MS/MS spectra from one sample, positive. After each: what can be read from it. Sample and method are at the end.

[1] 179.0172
{101.0033, 999} [C2H6NaOS+ (loss of C2H6OS)] {140.0111, 345} {142.9747, 267} {159.0070, 211} {157.0169, 111} {118.0115, 63} {143.9860, 60} {116.9588, 59}
Ion formula probably C4H12NaO2S2+. This scan alone may not settle the call. Confidence 0.64. Elutes at 0.7 min.

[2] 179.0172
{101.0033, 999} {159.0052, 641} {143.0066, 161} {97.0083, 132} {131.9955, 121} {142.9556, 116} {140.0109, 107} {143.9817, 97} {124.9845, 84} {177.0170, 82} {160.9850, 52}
Ion formula probably C4H12NaO2S2+. This scan alone may not settle the call. Much of the strong signal is not assigned to this ion. Elutes at 0.7 min.

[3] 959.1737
{635.0649, 999} [C28H20NaO16+] {636.0687, 297} {153.0166, 212} {637.0688, 67} {301.0333, 37} {454.0498, 30} {407.0365, 29} {453.0500, 23} {455.0558, 20}
Ion formula probably C40H40NaO26+. This ion alone may not settle the call. Confidence 0.63. Elutes at 1.9 min.

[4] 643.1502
{319.0427, 999} [C15H11O8+] {481.0983, 268} [C21H21O13+] {320.0474, 115} {482.0983, 25} {91.0392, 24}
[M+H]+ of C27H30O18; a weak lead is Myricetin 3,3'-digalactoside, O=c1c(OC2OC(CO)C(O)C(O)C2O)c(-c2cc(O)c(O)c(OC3OC(CO)C(O)C(O)C3O)c2)oc2cc(O)cc(O)c12 or something close to it. Confidence 0.68. Elutes at 1.9 min.
Candidates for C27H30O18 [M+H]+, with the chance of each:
- Myricetin 3,3'-digalactoside, O=c1c(OC2OC(CO)C(O)C(O)C2O)c(-c2cc(O)c(O)c(OC3OC(CO)C(O)C(O)C3O)c2)oc2cc(O)cc(O)c12 (0.09)
- O=c1c(OC2OC(COC3OC(CO)C(O)C(O)C3O)C(O)C(O)C2O)c(-c2cc(O)c(O)c(O)c2)oc2cc(O)cc(O)c12 (0.06)
- O=c1c(O)c(-c2cc(O)c(O)c(O)c2)oc2cc(OC3OC(COC4OC(CO)C(O)C(O)C4O)C(O)C(O)C3O)cc(O)c12 (0.04)
- none of these (0.81)

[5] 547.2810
{274.1416, 999} {135.0426, 701} [C8H7O2+] {201.0551, 643} [C12H9O3+] {154.0840, 278} {373.1036, 190} [C23H17O5+] {115.0528, 130} [C9H7+] {446.1969, 129} [C27H28NO5+] {143.0466, 123} [C5H7N2O3+] {178.1210, 115} [C11H16NO+] {225.0777, 106} [C11H13O5+] {180.1026, 100} [C10H14NO2+] {474.1714, 100} {357.1011, 82} {145.0658, 76} [C10H9O+] {133.0274, 76} [C8H5O2+] {202.0542, 67} {98.0218, 66} [C4H4NO2+] {401.0926, 61}
Composition C32H39N2O6+; not identified further. This scan alone may not settle the call. Confidence 0.96. Elutes at 3.6 min.

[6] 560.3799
{560.3776, 999} [precursor] {103.0378, 909} [C4H7O3+] {291.2309, 764} [C19H31O2+] {247.2068, 531} [C17H27O+] {285.1709, 427} [C15H25O5+] {121.0647, 397} [C8H9O+] {131.0705, 386} [C6H11O3+] {417.2098, 360} [C20H33O9+] {175.0958, 348} [C8H15O4+] {543.3505, 323} [C29H51O9+ (loss of NH3)] {165.0898, 282} [C10H13O2+] {147.0638, 259} [C6H11O4+] {191.0891, 253} {135.0792, 178} [C9H11O+] {209.1162, 174} [C12H17O3+] {93.0694, 163} [C7H9+] {87.0435, 142} [C4H7O2+] {235.1186, 137} [C10H19O6+]
[M+NH4]+ of C29H50O9; a weak lead is CCCCCCCCCc1ccc(OCCOCCOCCOCCOCCOCCOCC(=O)O)cc1 or something close to it. Confidence 0.52. Elutes at 4.1 min.
Candidates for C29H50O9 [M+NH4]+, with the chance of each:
- CCCCCCCCCc1ccc(OCCOCCOCCOCCOCCOCCOCC(=O)O)cc1 (0.27)
- CCC(C)CCC(CC)c1ccc(OCCOCCOCCOCCOCCOCCOCC(=O)O)cc1 (0.10)
- CCCCCCC(C)(C)c1ccc(OCCOCCOCCOCCOCCOCCOCC(=O)O)cc1 (in silico) (0.03)
- none of these (0.60)

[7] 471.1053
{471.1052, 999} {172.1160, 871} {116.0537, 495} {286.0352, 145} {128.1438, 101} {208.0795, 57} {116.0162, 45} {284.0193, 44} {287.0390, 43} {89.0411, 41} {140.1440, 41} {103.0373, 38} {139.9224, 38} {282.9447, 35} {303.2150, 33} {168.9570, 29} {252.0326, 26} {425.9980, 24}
Probably not a sample metabolite as such: aluminium adduct ion, AlC17H25O12Na+. Confidence 0.61. Elutes at 5.7 min.

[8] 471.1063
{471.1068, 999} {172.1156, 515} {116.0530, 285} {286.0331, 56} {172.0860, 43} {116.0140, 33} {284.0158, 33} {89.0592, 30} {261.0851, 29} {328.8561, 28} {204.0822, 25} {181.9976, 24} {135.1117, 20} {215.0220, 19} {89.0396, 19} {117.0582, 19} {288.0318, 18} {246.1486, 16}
Probably not a sample metabolite as such: aluminium adduct ion, AlC17H25O12Na+. Confidence 0.61. Elutes at 6.2 min.

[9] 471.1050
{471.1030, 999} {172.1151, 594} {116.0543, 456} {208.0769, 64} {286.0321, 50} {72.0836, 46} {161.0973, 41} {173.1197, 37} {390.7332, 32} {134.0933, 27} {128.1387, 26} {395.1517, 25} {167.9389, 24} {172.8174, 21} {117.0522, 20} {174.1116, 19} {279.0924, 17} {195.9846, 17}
Probably not a sample metabolite as such: aluminium adduct ion, AlC17H25O12Na+. Confidence 0.61. Elutes at 6.3 min.

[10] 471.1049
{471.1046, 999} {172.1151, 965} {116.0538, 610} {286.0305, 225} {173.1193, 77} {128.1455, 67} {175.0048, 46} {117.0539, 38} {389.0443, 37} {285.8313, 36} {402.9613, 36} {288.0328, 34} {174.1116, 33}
Probably not a sample metabolite as such: aluminium adduct ion, AlC17H25O12Na+. Confidence 0.61. Elutes at 6.5 min.

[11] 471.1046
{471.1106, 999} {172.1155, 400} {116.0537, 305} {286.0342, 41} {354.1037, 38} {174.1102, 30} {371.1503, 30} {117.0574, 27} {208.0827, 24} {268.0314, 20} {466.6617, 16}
Probably not a sample metabolite as such: aluminium adduct ion, AlC17H25O12Na+. Confidence 0.61. Elutes at 7.2 min.

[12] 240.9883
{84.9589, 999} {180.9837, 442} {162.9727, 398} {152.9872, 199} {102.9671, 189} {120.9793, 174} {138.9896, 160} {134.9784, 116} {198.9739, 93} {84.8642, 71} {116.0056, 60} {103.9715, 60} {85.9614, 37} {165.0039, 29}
Reads as inorganic or metal-containing ion. Confidence 0.80. Elutes at 7.9 min.

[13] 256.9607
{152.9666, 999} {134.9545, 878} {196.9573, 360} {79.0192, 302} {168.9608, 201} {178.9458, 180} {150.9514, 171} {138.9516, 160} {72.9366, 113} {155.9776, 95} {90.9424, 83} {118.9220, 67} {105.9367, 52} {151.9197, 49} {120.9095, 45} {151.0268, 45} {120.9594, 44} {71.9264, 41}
Reads as inorganic or metal-containing ion. Confidence 0.80. Elutes at 7.9 min.

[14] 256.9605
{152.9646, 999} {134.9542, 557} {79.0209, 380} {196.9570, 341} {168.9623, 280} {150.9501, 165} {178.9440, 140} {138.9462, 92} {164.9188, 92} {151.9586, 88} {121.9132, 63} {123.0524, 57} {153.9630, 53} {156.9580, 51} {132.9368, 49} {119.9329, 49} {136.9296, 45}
Reads as inorganic or metal-containing ion. Confidence 0.80. Elutes at 8.0 min.

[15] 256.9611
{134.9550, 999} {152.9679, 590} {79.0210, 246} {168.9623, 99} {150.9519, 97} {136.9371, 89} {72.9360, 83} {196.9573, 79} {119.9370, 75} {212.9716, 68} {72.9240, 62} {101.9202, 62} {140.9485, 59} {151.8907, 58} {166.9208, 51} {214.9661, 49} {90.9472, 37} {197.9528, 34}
Reads as inorganic or metal-containing ion. Confidence 0.80. Elutes at 8.1 min.

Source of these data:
Mass spectrometer: Maxis II HD Bruker q-TOF
Preparation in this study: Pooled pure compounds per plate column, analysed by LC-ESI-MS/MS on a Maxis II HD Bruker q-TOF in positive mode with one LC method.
Study design: A spectral library of natural product standards from the NIH NGC collection, analysed by untargeted LC-MS/MS in positive ionization mode. Each run is a pooled well of pure compounds from a 96-well plate, so there are no experimental groups to compare.
Run type: standard
Study: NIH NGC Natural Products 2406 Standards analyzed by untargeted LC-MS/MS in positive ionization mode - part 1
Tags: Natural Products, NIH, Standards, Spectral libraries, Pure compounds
